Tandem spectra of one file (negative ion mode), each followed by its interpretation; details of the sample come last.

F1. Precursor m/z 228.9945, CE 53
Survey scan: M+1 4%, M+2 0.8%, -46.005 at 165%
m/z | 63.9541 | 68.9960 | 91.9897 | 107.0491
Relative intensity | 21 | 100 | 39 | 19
ion | - | CF3- | - | -
ID: Ion formula C4H3F6O4-; adduct and structure open. Likely class: Organooxygen compounds. This scan alone may not settle the call. tR 22 s.

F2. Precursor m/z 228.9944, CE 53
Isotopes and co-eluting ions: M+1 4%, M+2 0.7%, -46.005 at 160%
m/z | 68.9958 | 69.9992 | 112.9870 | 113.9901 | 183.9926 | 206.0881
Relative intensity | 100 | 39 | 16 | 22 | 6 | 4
ion | CF3- | - | - | - | - | -
ID: Ion formula C4H3F6O4-; adduct and structure open. This scan alone may not settle the call. tR 31 s.

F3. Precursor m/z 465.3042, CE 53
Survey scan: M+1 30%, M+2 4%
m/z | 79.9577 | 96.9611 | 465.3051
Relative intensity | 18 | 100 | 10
ion | - | HO4S- | C27H45O4S- (precursor)
ID: [M-H]- of C27H46O4S; probably cholesterol sulfate, CC(C)CCCC(C)C1CCC2C3CC=C4CC(OS(=O)(=O)O)CCC4(C)C3CCC12C or a near isomer. tR 47 s.
Ranked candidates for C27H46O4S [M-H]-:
- cholesterol sulfate, CC(C)CCCC(C)C1CCC2C3CC=C4CC(OS(=O)(=O)O)CCC4(C)C3CCC12C 41%
- 5a-cholest-7-en-3b-ol sulfate, CC(C)CCCC(C)C1CCC2C3=CCC4CC(OS(=O)(=O)O)CCC4(C)C3CCC21C 16%
- other 43%

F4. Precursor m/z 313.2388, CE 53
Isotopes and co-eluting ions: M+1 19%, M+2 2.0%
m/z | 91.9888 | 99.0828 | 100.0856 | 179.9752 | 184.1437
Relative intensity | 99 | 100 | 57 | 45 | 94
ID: Best ion formula, uncertain: C18H33O4-. This scan alone may not settle the call. Some main peaks are unassigned, so the spectrum may be mixed. tR 58 s.

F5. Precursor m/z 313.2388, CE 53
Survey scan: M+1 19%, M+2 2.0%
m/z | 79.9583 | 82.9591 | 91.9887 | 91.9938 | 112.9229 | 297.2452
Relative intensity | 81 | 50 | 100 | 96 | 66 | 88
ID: Best ion formula, uncertain: C18H33O4-. Some main peaks are unassigned, so the spectrum may be mixed. tR 58 s.

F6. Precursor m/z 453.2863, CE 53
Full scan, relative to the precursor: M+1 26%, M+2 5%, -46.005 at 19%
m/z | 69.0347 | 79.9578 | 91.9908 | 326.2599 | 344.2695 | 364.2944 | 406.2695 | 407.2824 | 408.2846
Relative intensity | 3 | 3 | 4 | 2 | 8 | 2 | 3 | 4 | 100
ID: Best ion formula, uncertain: C25H41O7-. tR 61 s.

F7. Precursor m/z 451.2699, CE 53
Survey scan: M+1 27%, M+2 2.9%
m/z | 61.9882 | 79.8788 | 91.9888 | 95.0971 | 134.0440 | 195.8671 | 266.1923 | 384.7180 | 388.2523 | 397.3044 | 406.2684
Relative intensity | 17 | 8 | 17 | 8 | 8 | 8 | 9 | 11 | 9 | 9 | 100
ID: Ion formula C25H39O7-; adduct and structure open. This scan alone may not settle the call. Some main peaks are unassigned, so the spectrum may be mixed. tR 75 s.

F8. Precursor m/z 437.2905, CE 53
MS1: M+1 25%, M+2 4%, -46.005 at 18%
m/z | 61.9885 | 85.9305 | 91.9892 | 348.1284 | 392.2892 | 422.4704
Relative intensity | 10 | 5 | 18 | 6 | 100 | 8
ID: Ion formula C25H41O6-; adduct and structure open. This scan alone may not settle the call. Some main peaks are unassigned, so the spectrum may be mixed. tR 78 s.

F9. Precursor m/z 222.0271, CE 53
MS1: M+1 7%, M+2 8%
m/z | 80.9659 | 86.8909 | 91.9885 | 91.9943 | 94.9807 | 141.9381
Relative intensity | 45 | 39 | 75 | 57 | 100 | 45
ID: Reads as inorganic or metal-containing ion. tR 88 s.

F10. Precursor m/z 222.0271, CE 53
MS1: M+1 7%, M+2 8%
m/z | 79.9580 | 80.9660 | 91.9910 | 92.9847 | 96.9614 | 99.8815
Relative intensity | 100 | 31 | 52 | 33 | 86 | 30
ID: Reads as inorganic or metal-containing ion. tR 88 s.

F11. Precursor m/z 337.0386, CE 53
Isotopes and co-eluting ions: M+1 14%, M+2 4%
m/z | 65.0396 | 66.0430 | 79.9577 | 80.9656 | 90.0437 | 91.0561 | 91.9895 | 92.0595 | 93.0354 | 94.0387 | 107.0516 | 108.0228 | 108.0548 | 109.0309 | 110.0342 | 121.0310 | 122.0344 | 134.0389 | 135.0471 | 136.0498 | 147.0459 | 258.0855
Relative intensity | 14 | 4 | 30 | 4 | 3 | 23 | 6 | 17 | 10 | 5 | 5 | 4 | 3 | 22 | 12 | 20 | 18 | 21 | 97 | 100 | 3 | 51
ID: Ion formula C15H13O7S-; adduct and structure open. This scan alone may not settle the call. Some main peaks are unassigned, so the spectrum may be mixed. tR 97 s.

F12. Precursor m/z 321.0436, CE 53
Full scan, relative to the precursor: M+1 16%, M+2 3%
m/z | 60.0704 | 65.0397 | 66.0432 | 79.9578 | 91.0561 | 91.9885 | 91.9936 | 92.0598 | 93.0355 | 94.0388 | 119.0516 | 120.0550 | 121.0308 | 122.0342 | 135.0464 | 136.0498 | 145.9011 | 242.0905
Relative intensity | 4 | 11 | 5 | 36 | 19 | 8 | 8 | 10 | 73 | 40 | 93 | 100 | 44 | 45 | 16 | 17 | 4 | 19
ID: C15H13O6S-; most likely C15H14O6S as [M-H]-. No structure assigned. tR 98 s.

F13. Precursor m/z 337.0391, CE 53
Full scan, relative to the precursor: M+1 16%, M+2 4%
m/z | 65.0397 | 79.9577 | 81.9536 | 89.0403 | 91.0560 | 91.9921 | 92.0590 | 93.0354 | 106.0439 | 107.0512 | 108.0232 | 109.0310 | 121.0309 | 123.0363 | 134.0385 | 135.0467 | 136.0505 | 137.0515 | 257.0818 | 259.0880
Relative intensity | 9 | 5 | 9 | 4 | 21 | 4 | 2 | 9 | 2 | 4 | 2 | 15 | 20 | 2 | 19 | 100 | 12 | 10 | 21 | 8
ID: C15H13O7S-; most likely C15H14O7S as [M-H]-. No structure assigned. Some main peaks are unassigned, so the spectrum may be mixed. tR 101 s.

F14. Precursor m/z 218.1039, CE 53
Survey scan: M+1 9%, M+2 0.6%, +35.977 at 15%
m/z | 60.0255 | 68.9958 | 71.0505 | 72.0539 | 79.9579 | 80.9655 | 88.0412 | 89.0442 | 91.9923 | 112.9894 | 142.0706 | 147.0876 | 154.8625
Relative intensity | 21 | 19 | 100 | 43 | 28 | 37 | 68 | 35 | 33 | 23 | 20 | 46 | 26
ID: Best ion formula, uncertain: C9H16NO5-. This scan alone may not settle the call. Some main peaks are unassigned, so the spectrum may be mixed. tR 104 s.

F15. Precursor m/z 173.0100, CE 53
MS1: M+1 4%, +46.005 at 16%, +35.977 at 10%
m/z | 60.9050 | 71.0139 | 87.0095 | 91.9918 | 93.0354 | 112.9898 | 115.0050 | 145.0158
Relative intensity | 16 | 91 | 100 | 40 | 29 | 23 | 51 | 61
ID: Ion formula C6H5O6-; adduct and structure open. tR 107 s.

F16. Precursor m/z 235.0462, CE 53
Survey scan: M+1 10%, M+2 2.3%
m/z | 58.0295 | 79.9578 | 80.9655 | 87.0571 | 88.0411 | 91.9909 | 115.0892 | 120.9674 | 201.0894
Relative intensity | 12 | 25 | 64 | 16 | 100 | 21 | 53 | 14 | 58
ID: Ion formula C8H11O8-; adduct and structure open. This scan alone may not settle the call. Some main peaks are unassigned, so the spectrum may be mixed. tR 114 s.

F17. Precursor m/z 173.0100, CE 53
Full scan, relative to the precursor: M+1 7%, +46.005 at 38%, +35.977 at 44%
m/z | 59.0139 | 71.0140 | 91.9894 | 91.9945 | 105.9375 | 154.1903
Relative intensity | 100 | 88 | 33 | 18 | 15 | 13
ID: Low-mass fragments fit 71.0140 C3H3O2-, 59.0139 C2H3O2-. tR 117 s.

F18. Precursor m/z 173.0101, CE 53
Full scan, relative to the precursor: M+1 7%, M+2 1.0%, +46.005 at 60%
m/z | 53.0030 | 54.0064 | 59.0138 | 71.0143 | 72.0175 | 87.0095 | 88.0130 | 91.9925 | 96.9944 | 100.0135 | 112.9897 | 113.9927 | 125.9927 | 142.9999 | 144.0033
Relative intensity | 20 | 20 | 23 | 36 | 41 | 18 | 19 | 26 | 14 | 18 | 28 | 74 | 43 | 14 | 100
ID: Precursor loses CH2O to 142.9999, C2H4O2 to 112.9897, C3H2O3 to 87.0095. Low-mass fragments fit 71.0143 C3H3O2-, 59.0138 C2H3O2-. tR 124 s.

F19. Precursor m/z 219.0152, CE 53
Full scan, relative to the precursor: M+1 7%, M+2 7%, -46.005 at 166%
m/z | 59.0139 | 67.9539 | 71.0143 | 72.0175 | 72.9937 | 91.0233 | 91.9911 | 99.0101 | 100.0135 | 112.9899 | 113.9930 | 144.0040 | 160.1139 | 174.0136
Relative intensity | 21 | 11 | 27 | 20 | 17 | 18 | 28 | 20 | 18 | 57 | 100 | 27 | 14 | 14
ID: Ion formula C7H7O8-; adduct and structure open. This scan alone may not settle the call. Some main peaks are unassigned, so the spectrum may be mixed. tR 124 s.

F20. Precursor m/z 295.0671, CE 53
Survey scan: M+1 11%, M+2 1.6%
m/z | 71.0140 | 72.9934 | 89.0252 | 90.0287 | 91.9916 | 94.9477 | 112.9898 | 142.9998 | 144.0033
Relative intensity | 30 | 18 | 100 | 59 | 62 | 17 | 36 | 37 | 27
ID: Best ion formula, uncertain: C10H15O10-. This scan alone may not settle the call. tR 127 s.

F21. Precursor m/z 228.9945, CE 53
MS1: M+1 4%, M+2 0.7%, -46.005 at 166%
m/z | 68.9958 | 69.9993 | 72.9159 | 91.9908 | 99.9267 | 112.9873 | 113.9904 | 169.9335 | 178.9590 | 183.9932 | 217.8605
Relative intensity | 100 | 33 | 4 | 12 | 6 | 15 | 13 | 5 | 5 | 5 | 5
ion | CF3- | - | - | - | - | - | - | - | - | - | -
ID: Ion formula C4H3F6O4-; adduct and structure open. This scan alone may not settle the call. tR 131 s.

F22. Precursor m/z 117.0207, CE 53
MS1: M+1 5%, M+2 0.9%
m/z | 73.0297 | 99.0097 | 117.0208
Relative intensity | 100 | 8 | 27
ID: Best ion formula, uncertain: C5HN4-. This ion alone may not settle the call. tR 133 s.

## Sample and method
Source: Mus musculus
Mass spectrometer: Thermo Q Exactive Orbitrap
Time: 4 h after injection
Treatment: vehicle (saline)
Material: duodenum intestinal content
Sample metadata: chromatography: HILIC; Merck SeQuant ZIC-HILIC (150 x 2.1 mm, 5 µm); sample source: Intestinal content; treatment group: Vehicle
Dataset: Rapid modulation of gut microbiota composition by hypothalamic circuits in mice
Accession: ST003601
